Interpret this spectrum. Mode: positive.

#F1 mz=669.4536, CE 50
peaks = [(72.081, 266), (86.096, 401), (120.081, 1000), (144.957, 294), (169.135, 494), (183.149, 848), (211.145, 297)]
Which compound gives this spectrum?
Best ion formula, uncertain: C33H61N6O8+. This scan alone may not settle the call. Retention 2.3 min.
Peak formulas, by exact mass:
- 72.081 C4H10N+
- 86.096 C5H12N+
- 120.081 C8H10N+
- 183.149 C10H19N2O+
- 211.145 C11H19N2O2+

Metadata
Source: Escherichia coli
Instrument: Thermo Orbitrap Exploris 240
Dose: 4x MIC
Strain: clinical isolate
Time: 2 h
Material: culture supernatant
Title: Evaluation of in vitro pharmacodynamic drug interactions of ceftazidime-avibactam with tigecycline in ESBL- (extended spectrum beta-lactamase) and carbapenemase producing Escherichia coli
